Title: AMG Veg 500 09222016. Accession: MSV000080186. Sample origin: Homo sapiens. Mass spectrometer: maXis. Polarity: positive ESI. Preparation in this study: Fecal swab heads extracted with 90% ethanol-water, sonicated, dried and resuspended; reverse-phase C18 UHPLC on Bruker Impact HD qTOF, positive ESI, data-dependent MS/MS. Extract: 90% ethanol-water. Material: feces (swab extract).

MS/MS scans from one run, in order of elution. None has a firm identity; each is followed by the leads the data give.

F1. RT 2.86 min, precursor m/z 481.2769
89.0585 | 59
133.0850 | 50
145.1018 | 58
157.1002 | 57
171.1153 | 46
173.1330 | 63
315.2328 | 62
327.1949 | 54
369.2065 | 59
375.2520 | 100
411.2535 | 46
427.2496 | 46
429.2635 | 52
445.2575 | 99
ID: Fragments with one fitting formula: 171.1153 C13H15+, 157.1002 C12H13+.

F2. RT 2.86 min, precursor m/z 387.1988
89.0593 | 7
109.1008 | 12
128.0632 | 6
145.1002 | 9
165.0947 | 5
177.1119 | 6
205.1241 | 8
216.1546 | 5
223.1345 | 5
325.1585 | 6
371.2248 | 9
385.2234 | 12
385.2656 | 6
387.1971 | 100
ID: Ion formula C17H32NaO8+; adduct and structure open. This ion alone may not settle the call.

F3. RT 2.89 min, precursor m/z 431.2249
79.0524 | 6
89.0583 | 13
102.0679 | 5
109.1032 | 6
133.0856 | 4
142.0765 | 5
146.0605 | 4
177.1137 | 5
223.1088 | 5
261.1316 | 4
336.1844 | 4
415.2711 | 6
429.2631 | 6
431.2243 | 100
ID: Fragments with one fitting formula: 133.0856 C6H13O3+. Possible markers: 133.0856 (polyethylene glycol unit).

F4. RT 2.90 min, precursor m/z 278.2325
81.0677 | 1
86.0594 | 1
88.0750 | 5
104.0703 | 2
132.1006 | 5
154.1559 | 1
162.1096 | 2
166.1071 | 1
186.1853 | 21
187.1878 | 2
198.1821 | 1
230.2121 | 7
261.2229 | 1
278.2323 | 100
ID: Ion C14H32NO4+, likely [M+H]+ of C14H31NO4; structure open. A better scan would help confirm this. Estimated probability 0.74.

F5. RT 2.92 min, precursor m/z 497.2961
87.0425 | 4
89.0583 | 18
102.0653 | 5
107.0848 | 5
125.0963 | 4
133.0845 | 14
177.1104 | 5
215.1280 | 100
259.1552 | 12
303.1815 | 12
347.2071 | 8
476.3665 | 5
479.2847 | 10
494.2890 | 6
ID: Ion formula C23H45O11+; adduct and structure open. A better scan would help confirm this.

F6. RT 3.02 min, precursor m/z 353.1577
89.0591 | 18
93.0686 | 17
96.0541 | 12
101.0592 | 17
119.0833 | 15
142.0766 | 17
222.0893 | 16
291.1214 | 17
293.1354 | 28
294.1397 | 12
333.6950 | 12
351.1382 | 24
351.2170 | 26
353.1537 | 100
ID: Mass differences fit C2H4O2 to 293.1354. Tentative composition C16H26NaO7+. A better scan would help confirm this.

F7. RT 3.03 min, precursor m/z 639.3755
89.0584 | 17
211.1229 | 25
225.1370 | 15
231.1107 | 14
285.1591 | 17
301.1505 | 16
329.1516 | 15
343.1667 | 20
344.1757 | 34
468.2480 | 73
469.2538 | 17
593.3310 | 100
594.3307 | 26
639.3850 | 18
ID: Mass differences fit C2H6O to 593.3310. Ion C35H51N4O7+, likely [M+H]+ of C35H50N4O7; structure open. Likely class: Tetrapyrroles and derivatives. A better scan would help confirm this. Estimated probability 0.82.

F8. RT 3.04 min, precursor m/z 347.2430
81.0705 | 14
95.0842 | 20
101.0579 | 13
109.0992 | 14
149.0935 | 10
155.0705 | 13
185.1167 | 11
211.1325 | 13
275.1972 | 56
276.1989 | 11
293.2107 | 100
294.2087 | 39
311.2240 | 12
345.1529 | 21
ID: Mass differences fit 3 H2O to 293.2107. Ion C18H35O6+, likely [M+H]+ of C18H34O6; structure open. Much of the strong signal is not assigned to this ion.

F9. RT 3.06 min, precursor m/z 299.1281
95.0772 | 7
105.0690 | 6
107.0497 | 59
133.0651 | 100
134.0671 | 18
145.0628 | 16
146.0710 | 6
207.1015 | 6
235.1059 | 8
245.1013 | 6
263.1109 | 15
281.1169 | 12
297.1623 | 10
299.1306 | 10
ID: Mass differences fit H2O to 281.1169. Likely Enterolactone, O=C1OCC(Cc2cccc(O)c2)C1Cc1cccc(O)c1 or a close isomer (C18H18O4, [M+H]+). A better scan would help confirm this. Estimated probability 0.71.
Candidates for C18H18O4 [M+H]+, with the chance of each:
Enterolactone, O=C1OCC(Cc2cccc(O)c2)C1Cc1cccc(O)c1 (32%)
3,4-bis[(4-hydroxyphenyl)methyl]oxolan-2-one, O=C1OCC(Cc2ccc(O)cc2)C1Cc1ccc(O)cc1 (6%)
other (62%)

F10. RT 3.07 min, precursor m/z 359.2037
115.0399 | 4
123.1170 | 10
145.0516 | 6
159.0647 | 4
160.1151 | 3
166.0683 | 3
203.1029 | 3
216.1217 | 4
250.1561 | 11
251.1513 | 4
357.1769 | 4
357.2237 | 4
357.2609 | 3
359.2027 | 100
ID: Fragments with one fitting formula: 123.1170 C9H15+.

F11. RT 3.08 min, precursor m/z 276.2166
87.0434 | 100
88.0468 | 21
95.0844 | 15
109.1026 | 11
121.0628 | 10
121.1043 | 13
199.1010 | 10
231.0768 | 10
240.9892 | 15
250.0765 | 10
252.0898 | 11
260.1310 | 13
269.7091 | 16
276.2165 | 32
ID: Tentative composition C14H30NO4+.

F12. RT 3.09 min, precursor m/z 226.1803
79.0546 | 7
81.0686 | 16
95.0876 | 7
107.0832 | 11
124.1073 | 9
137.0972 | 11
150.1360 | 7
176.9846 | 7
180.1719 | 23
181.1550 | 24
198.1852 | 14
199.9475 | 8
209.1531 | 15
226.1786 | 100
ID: Mass differences fit NH3 to 209.1531, CO to 198.1852. Tentative composition C13H24NO2+.

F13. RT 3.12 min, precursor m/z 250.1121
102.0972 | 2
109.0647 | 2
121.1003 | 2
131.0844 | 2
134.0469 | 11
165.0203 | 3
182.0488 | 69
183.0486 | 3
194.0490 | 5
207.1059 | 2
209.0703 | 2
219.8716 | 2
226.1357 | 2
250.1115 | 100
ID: Mass differences fit C5H8 to 182.0488. Tentative composition C11H16N5S+. A better scan would help confirm this. Estimated probability 0.70.
Candidates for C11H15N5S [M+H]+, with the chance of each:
N-(3-methylbut-2-enyl)-2-methylsulfanyl-7H-purin-6-amine, CSc1nc(NCC=C(C)C)c2[nH]cnc2n1 (26%)
other (74%)

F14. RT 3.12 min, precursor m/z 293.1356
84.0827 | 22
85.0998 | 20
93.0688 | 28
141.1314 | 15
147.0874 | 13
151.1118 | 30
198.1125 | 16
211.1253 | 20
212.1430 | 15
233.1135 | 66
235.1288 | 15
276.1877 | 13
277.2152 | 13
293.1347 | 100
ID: Mass differences fit C2H4O2 to 233.1135. Fragments with one fitting formula: 151.1118 C10H15O+, 93.0688 C7H9+.

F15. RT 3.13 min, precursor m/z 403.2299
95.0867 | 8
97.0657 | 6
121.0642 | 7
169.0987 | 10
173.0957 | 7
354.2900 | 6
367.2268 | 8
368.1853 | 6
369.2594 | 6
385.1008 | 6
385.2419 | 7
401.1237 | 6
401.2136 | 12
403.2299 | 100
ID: Tentative composition C24H35O3S+.

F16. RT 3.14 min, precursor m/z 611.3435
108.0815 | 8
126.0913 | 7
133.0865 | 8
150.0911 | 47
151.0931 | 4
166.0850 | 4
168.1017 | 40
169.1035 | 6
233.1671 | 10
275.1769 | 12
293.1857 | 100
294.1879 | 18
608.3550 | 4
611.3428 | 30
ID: Fragments with one fitting formula: 168.1017 C9H14NO2+, 150.0911 C9H12NO+, 126.0913 C7H12NO+.

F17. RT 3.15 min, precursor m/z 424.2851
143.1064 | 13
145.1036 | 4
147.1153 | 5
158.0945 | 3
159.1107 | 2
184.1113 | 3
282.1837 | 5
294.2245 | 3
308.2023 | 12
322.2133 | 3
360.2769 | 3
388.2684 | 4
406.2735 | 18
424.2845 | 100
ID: Mass differences fit H2O to 406.2735. Tentative composition C27H38NO3+.

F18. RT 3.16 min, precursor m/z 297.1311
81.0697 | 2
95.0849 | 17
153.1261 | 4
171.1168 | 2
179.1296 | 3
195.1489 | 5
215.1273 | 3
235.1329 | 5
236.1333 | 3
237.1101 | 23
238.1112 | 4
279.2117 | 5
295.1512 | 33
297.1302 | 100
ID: Mass differences fit C2H4O2 to 237.1101. Ion formula C13H22NaO6+; adduct and structure open. A better scan would help confirm this.

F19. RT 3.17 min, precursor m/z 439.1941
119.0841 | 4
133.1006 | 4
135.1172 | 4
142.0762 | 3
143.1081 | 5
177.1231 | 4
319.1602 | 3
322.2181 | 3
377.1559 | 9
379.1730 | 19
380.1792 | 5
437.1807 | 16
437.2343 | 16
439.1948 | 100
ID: Mass differences fit C2H4O2 to 379.1730. Fragments with one fitting formula: 133.1006 C10H13+.

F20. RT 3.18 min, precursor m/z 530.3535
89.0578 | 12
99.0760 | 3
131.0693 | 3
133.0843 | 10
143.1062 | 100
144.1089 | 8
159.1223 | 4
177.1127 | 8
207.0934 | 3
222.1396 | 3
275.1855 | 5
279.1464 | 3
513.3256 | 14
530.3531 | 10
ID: Mass differences fit NH3 to 513.3256. [M+NH4]+ of C24H48O11; best candidate, uncertain: CCCCCC(=O)OCCOCCOCCOCCOCCOCCOCCOCCOCCO. A better scan would help confirm this. Estimated probability 0.62.
Candidates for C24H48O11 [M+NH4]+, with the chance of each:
CCCCCC(=O)OCCOCCOCCOCCOCCOCCOCCOCCOCCO (62%)
other (38%)

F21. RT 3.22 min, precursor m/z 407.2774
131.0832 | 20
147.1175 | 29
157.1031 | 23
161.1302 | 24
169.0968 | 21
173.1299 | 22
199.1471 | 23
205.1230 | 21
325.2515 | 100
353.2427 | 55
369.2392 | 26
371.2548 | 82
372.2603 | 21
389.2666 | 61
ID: Mass differences fit H2O to 389.2666, 2 H2O to 371.2548. Ion formula C24H39O5+; adduct and structure open.

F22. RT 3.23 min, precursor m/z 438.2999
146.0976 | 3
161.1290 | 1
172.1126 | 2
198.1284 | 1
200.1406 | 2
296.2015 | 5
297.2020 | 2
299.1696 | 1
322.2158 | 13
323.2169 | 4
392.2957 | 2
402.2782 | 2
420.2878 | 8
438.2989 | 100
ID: Mass differences fit H2O to 420.2878, 2 H2O to 402.2782. Tentative composition C28H40NO3+. Estimated probability 0.79.

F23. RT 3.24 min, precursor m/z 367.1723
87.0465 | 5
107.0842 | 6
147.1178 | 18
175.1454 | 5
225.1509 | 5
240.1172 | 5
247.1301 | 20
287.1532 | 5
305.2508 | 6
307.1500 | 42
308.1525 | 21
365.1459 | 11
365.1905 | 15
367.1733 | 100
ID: Mass differences fit C2H4O2 to 307.1500. Fragments with one fitting formula: 107.0842 C8H11+.

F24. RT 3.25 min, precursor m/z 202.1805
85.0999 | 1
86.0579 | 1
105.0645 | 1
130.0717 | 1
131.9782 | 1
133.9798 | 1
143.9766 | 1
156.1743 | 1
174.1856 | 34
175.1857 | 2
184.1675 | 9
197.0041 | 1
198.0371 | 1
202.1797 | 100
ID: Mass differences fit CO to 174.1856. Ion formula C11H24NO2+; adduct and structure open. A better scan would help confirm this.

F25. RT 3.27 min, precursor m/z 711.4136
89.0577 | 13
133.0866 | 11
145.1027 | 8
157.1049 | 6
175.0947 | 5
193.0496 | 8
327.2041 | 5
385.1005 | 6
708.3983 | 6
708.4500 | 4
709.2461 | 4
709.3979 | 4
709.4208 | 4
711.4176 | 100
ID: Not annotated.

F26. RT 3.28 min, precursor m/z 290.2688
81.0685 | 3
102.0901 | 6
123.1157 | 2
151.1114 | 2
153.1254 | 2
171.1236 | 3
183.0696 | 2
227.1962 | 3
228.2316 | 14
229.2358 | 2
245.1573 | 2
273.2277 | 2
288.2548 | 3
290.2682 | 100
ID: Tentative composition C16H36NO3+.

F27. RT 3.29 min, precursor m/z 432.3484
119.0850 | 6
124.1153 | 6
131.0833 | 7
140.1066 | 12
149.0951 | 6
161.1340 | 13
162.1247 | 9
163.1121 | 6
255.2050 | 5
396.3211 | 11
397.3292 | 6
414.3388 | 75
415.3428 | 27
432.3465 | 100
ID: Tentative composition C27H46NO3+. A better scan would help confirm this.

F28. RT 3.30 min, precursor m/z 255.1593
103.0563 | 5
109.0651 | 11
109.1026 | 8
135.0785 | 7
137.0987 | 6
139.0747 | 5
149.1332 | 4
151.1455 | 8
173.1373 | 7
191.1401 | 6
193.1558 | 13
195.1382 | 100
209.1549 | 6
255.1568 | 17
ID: Mass differences fit C2H4O2 to 195.1382. Tentative composition C14H23O4+.

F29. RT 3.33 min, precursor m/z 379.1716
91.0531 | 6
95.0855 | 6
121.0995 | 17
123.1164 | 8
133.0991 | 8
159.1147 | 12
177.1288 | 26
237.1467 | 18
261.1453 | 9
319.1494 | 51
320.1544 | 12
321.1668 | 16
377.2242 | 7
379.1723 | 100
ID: Mass differences fit C2H4O2 to 319.1494. Tentative composition C18H28NaO7+. Estimated probability 0.53.
